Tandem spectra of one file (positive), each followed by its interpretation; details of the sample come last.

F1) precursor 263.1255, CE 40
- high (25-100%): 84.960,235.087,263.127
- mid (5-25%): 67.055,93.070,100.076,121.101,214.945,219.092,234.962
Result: By mass alone: 121.101 C9H13+, 100.076 C5H10NO+, 93.070 C7H9+, 67.055 C5H7+. The spectrum may be mixed. tR 399 s.

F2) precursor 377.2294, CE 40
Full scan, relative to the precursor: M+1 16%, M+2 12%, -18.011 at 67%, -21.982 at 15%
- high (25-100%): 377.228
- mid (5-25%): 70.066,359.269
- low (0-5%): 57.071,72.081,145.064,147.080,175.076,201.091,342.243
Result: By mass alone: 72.081 C4H10N+, 70.066 C4H8N+, 57.071 C4H9+. Possible markers: 70.066 (proline immonium). tR 399 s.

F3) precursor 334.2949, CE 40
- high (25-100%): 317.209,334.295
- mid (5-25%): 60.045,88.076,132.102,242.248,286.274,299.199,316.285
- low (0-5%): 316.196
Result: Ion formula probably C18H40NO4+. The spectrum may be mixed. tR 399 s.

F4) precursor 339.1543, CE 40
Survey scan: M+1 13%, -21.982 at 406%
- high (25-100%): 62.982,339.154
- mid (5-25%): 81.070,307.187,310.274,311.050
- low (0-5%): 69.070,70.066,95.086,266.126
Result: Ion formula probably C16H23N2O6+. The call may need more than this one scan. tR 399 s.

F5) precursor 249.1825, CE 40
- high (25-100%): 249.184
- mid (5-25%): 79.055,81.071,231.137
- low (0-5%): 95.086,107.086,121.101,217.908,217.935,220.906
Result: By mass alone: 95.086 C7H11+, 81.071 C6H9+. The spectrum may be mixed. tR 399 s.

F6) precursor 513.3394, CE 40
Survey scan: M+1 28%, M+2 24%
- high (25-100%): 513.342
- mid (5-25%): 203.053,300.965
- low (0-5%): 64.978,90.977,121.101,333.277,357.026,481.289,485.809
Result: C26H50NaO8+; most likely C26H50O8 as [M+Na]+. No structure assigned. tR 400 s.

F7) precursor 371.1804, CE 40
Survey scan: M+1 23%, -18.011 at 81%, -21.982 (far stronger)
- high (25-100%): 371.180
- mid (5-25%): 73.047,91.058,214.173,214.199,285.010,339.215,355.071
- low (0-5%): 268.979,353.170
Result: Reads as metal adduct ion. Estimated probability 0.81. tR 400 s.

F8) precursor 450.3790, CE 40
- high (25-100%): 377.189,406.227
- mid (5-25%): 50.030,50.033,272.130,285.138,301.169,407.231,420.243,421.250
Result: Composition C24H52NO6+; not identified further. A better scan would help confirm this. The spectrum may be mixed. tR 400 s.

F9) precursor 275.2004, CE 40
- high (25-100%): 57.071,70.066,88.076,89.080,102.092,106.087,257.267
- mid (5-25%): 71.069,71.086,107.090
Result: By mass alone: 71.086 C5H11+, 70.066 C4H8N+, 57.071 C4H9+. Possible markers: 70.066 (proline immonium). The spectrum may be mixed. tR 400 s.

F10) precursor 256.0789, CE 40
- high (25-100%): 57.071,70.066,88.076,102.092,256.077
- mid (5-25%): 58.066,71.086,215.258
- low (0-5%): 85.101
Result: Candidate ion formulas, none certain: C15H14NOS+ (92% of fragment height); C9H15NNaO6+ (92% of fragment height). If right, neutral C15H13NOS, [M+H]+. Assuming C15H14NOS+: main product ions: 70.066 C4H8N+, 58.066 C3H8N+. The spectrum may be mixed. tR 400 s.

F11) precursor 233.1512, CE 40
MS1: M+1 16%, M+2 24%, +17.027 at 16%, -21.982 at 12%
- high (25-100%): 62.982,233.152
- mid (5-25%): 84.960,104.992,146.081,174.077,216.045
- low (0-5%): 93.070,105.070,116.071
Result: By mass alone: 174.077 C7H12NO4+, 146.081 C6H12NO3+, 116.071 C5H10NO2+, 93.070 C7H9+. tR 400 s.

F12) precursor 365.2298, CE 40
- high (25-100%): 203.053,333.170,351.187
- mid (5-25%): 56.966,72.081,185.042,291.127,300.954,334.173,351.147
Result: Ion formula probably C19H34NaO5+. This ion alone may not settle the call. The spectrum may be mixed. tR 400 s.

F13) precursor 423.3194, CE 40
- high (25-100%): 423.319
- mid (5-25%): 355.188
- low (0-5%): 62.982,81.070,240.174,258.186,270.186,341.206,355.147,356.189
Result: Composition C22H44N2NaO4+; not identified further. This ion alone may not settle the call. The spectrum may be mixed. tR 401 s.

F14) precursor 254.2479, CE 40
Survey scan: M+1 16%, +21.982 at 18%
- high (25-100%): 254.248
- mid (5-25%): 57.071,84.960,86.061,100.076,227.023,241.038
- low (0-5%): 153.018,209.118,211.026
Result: C16H32NO+; most likely C16H31NO as [M+H]+. No structure assigned. Estimated probability 0.77. tR 401 s.
Peak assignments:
- 254.248 precursor
- 100.076 C5H10NO+
- 86.061 C4H8NO+
- 57.071 C4H9+

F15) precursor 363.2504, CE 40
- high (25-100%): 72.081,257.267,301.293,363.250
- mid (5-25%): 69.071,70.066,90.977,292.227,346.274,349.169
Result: By mass alone: 72.081 C4H10N+, 70.066 C4H8N+, 69.071 C5H9+. Possible markers: 70.066 (proline immonium). The spectrum may be mixed. tR 401 s.

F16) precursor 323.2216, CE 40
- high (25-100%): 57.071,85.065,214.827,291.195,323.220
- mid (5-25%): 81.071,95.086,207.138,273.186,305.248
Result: Neutral losses: CH4O to 291.195. Candidate ion formulas, none certain: C19H31O4+ (85% of fragment height). If right, neutral C19H30O4, [M+H]+. Assuming C19H31O4+: main product ions: 291.195 C18H27O3+, 273.186 C18H25O2+, 207.138 C13H19O2+, 95.086 C7H11+, 85.065 C5H9O+, 81.071 C6H9+, 57.071 C4H9+. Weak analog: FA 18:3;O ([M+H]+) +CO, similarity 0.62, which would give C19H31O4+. The spectrum may be mixed. tR 401 s.

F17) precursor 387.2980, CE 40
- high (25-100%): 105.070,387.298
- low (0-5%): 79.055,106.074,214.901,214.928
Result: By mass alone: 105.070 C8H9+. Candidate ion formulas, none certain: C22H40N2NaO2+ (76% of fragment height). The spectrum may be mixed. tR 401 s.

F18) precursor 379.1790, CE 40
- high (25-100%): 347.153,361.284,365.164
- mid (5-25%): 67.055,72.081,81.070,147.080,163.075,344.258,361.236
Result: Neutral losses: CH4O to 347.153. By mass alone: 81.070 C6H9+, 72.081 C4H10N+, 67.055 C5H7+. The spectrum may be mixed. tR 401 s.

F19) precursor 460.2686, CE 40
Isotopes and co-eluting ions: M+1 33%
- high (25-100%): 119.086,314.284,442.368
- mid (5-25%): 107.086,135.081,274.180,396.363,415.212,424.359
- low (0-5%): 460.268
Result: By mass alone: 135.081 C9H11O+, 119.086 C9H11+, 107.086 C8H11+. tR 403 s.

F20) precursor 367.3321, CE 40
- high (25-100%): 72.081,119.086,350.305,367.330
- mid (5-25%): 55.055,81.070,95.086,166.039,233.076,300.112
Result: Candidate ion formulas, none certain: C22H43N2O2+ (62% of fragment height). If right, neutral C22H42N2O2, [M+H]+. Assuming C22H43N2O2+: fragments: 350.305 C22H40NO2+, 119.086 C9H11+, 95.086 C7H11+, 81.070 C6H9+, 72.081 C4H10N+, 55.055 C4H7+. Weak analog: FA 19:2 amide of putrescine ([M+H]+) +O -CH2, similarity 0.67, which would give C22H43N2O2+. The spectrum may be mixed. tR 403 s.

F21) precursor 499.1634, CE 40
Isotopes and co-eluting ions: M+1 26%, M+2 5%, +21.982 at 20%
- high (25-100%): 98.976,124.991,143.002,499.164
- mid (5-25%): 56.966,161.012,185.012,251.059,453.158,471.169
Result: Neutral losses: CO to 471.169. tR 404 s.

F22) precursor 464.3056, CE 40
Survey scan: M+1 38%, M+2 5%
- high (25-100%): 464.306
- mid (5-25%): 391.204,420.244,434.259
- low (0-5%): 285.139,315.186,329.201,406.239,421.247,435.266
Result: Ion formula probably C32H38N3+. Estimated probability 0.51. tR 404 s.
Peak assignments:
- 464.306 precursor
- 434.259 C30H32N3+ (C2H6 lost)
- 420.244 C29H30N3+ (C3H8 lost)
- 315.186 C22H23N2+
- 285.139 C20H17N2+

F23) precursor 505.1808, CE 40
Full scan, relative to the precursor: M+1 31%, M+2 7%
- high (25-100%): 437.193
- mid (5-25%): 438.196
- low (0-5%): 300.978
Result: Candidate ion formulas, none certain: C26H34O6PS+ (90% of fragment height). tR 404 s.

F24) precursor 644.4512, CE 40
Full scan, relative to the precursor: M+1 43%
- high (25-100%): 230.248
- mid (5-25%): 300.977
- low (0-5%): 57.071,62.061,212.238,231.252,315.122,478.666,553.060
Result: Candidate ion formulas, none certain: C31H67NO10P+ (79% of fragment height). tR 404 s.

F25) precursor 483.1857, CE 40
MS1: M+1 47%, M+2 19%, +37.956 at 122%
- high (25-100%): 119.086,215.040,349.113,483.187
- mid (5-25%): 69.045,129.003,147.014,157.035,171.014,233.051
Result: By mass alone: 119.086 C9H11+, 69.045 C3H5N2+. tR 404 s.

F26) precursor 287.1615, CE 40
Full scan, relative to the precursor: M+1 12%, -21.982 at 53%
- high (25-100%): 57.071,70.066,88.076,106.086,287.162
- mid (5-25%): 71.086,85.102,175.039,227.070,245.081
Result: By mass alone: 106.086 C4H12NO2+, 88.076 C4H10NO+, 85.102 C6H13+, 71.086 C5H11+, 70.066 C4H8N+, 57.071 C4H9+. Possible markers: 70.066 (proline immonium). tR 405 s.

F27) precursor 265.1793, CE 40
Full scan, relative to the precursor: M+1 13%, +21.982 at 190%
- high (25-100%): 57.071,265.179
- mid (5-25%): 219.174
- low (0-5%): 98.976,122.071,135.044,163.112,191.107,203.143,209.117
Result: C16H25O3+; most likely C16H24O3 as [M+H]+. No structure assigned. A better scan would help confirm this. Estimated probability 0.92. tR 405 s.
Chance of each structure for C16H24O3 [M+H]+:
- 0.15 2-(3,5-ditert-butyl-4-hydroxyphenyl)acetic acid, CC(C)(C)c1cc(CC(=O)O)cc(C(C)(C)C)c1O
- 0.03 1-(3,5-ditert-butyl-4-hydroxyphenyl)-2-hydroxyethanone, CC(C)(C)c1cc(C(=O)CO)cc(C(C)(C)C)c1O (in silico)
- 0.82 none of these
Peak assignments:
- 265.179 precursor
- 219.174 C15H23O+ (CH2O2 lost)
- 209.117 C12H17O3+ (C4H8 lost)
- 191.107 C12H15O2+ (C4H10O lost)
- 163.112 C11H15O+
- 135.044 C8H7O2+
- 57.071 C4H9+

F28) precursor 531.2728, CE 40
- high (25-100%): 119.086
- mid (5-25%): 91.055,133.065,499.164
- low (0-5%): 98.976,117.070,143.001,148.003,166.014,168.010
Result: By mass alone: 119.086 C9H11+, 91.055 C7H7+. Candidate ion formulas, none certain: C25H43N2O8S+ (74% of fragment height). tR 405 s.

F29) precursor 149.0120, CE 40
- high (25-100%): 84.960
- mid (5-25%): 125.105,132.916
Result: Likely calcium adduct ion: CaC3H9O4+. A better scan would help confirm this. Estimated probability 0.94. The spectrum may be mixed. tR 405 s.

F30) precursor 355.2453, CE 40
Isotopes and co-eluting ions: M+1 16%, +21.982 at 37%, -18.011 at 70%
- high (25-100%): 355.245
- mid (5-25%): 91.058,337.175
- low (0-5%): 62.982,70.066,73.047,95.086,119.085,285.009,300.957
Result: By mass alone: 119.085 C9H11+, 95.086 C7H11+, 70.066 C4H8N+. Possible markers: 70.066 (proline immonium). tR 405 s.

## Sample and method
Organism or sample type: Triticum aestivum
Acquired on: Thermo Q Exactive HF-X Orbitrap
Extract: 80% methanol
Method: positive polarity, C18
Strain: Zhoumai 22
Material: grain
This injection: chromatography: Reversed phase; Thermo Hypersil GOLD C18 (100 x 2.1mm, 1.9um); sample source: wheat grains
Project: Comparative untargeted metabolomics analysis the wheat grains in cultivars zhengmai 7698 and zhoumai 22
